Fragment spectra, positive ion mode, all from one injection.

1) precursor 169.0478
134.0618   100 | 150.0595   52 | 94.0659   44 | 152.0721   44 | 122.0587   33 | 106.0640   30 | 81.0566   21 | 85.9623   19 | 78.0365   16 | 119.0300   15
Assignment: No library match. No confident formula. Eluted at 0.4 min.

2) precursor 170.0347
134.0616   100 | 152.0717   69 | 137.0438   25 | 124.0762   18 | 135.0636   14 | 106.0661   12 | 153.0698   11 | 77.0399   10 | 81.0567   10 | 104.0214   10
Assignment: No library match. No confident formula. Eluted at 0.3 min.

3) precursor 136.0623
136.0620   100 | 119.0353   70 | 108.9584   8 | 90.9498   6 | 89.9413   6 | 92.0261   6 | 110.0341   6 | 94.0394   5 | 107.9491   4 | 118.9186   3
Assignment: The ion is C5H6N5+. This scan alone may not settle the call. (p = 0.98). Eluted at 0.6 min.
Assigned peaks: 92.0261 C4H2N3+; 94.0394 C4H4N3+; 119.0353 C5H3N4+; 136.0620 C5H6N5+ (precursor)

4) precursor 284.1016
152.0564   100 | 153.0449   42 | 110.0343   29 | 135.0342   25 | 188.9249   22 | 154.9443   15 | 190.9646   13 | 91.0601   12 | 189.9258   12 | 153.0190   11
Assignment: Ion C10H14N5O5+, likely [M+H]+ of C10H13N5O5; structure open. Eluted at 0.5 min.

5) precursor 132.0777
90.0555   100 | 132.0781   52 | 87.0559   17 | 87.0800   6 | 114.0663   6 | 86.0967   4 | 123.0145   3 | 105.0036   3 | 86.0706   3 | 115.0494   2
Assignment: Likely Creatine, CN(CC(=O)O)C(=N)N (C4H9N3O2, [M+H]+). Likely class: Carboxylic acids and derivatives. This scan alone may not settle the call. (p = 0.76). Eluted at 0.3 min.
Chance of each structure for C4H9N3O2 [M+H]+: Creatine, CN(CC(=O)O)C(=N)N, p=76%; other, p=24%
Assigned peaks: 87.0559 C3H7N2O+; 90.0555 C3H8NO2+; 114.0663 C4H8N3O+; 132.0781 C4H10N3O2+ (precursor)

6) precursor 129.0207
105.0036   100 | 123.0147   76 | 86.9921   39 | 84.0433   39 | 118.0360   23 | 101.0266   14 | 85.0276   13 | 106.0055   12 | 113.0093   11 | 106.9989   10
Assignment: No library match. No confident formula. Neutral losses: CO to 101.0266. Eluted at 0.4 min.

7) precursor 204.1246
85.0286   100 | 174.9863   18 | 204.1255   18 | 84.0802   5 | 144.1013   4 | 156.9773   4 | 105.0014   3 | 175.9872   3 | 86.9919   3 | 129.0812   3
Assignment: The ion is C9H18NO4+. This scan alone may not settle the call. (p = 0.97). Eluted at 0.4 min.
Assigned peaks: 84.0802 C5H10N+; 85.0286 C4H5O2+; 144.1013 C7H14NO2+; 204.1255 C9H18NO4+ (precursor)

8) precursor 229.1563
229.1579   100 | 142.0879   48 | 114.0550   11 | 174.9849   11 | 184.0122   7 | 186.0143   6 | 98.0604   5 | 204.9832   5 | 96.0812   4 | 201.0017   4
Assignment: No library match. Formula candidates: C11H21N2O3+, score 0.10. Small ions: 142.0879 C7H12NO2+, 96.0812 C6H10N+. Eluted at 0.4 min.

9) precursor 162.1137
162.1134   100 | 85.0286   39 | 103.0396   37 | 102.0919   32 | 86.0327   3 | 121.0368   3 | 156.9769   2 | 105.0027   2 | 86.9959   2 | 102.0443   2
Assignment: The ion is C7H16NO3+. This scan alone may not settle the call. (p = 0.94). Eluted at 0.3 min.
Assigned peaks: 85.0286 C4H5O2+; 102.0919 C5H12NO+; 103.0396 C4H7O3+; 162.1134 C7H16NO3+ (precursor)

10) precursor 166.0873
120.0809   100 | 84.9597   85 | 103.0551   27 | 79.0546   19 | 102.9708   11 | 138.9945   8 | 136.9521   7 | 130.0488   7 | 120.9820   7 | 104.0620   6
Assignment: Likely Phenylalanine, NC(Cc1ccccc1)C(=O)O (C9H11NO2, [M+H]+). (p = 0.80). Eluted at 0.7 min.
Chance of each structure for C9H11NO2 [M+H]+: Phenylalanine, NC(Cc1ccccc1)C(=O)O, p=80%; other, p=20%
Assigned peaks: 79.0546 C6H7+; 103.0551 C8H7+; 120.0809 C8H10N+ phenylalanine immonium

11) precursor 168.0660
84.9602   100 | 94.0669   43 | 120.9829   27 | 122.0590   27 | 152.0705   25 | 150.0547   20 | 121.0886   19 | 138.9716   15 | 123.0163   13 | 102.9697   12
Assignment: Ion C8H10NO3+, likely [M+H]+ of C8H9NO3; structure open. Much of the strong signal is not assigned to this ion. Eluted at 0.4 min.

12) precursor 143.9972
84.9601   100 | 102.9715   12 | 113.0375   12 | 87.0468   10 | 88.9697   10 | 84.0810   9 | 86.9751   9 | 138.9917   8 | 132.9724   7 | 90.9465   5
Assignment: Reads as inorganic or metal-containing ion. This scan alone may not settle the call. (p = 0.78). Eluted at 0.8 min.

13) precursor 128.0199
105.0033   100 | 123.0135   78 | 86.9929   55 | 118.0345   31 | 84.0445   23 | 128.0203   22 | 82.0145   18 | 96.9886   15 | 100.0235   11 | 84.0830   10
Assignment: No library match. No confident formula. Neutral losses: CH2O2 to 82.0145. Eluted at 0.3 min.

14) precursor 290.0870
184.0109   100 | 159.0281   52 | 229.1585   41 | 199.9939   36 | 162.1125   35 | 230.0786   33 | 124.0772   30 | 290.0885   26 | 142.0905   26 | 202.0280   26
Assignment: Likely Adenosine, Nc1ncnc2c1ncn2C1OC(CO)C(O)C1O (C10H13N5O4, [M+Na]+). Likely class: Purine nucleosides. Another ion of the same compound would help confirm this. (p = 0.81). Eluted at 0.3 min.
Assigned peaks: 124.0772 C7H10NO+; 159.0281 C5H4N4NaO+; 290.0885 C10H13N5NaO4+ (precursor)

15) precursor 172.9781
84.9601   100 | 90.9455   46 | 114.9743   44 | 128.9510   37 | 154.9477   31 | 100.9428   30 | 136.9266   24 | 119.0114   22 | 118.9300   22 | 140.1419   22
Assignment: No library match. No confident formula. Eluted at 0.5 min.

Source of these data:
Source: Mus musculus
Acquired on: maXis
Material: heart tissue
Health: uninfected control
Data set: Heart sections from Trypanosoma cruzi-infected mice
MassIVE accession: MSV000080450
